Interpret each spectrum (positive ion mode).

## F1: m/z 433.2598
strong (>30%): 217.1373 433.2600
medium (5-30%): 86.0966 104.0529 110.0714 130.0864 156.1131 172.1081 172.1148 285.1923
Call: Low-mass fragments fit 172.1081 C7H14N3O2+, 156.1131 C7H14N3O+, 130.0864 C6H12NO2+, 110.0714 C5H8N3+, 86.0966 C5H12N+. Often a marker: 110.0714 (histidine immonium), 86.0966 (leucine or isoleucine immonium); isomers are possible. RT 2.6 min.

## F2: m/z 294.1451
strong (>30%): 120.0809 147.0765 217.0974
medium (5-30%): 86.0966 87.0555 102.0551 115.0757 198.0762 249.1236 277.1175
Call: Likely Phe-Gln, NC(=O)CCC(NC(=O)C(N)Cc1ccccc1)C(=O)O or a close isomer (C14H19N3O4, [M+H]+). Class: Carboxylic acids and derivatives. Estimated probability 0.74. RT 2.5 min.
Peak formulas, by exact mass: 249.1236 C13H17N2O3+ (loss of CH3NO); 217.0974 C12H13N2O2+ (loss of C2H7NO2); 198.0762 C9H12NO4+ (loss of C5H8N2); 147.0765 C5H11N2O3+; 120.0809 C8H10N+; 115.0757 C6H11O2+; 102.0551 C4H8NO2+; 87.0555 C3H7N2O+; 86.0966 C5H12N+

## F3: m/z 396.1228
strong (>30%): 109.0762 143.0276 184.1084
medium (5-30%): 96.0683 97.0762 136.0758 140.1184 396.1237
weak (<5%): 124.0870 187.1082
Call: Tentative composition C17H22N3O6S+. Estimated probability 0.56. RT 2.5 min.
Peak formulas, by exact mass: 396.1237 C17H22N3O6S+ (precursor); 187.1082 C8H15N2O3+; 184.1084 C8H14N3O2+; 143.0276 C5H7N2OS+; 140.1184 C7H14N3+; 136.0758 C8H10NO+; 124.0870 C6H10N3+; 109.0762 C6H9N2+; 97.0762 C5H9N2+

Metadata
Organism: Pseudo-nitzschia cuspidata
Acquired on: Q Exactive
Method: Q Exactive
Treatment: jasmonic acid
Project: 220420 PcuspJA EnvMetabOrbi
Accession: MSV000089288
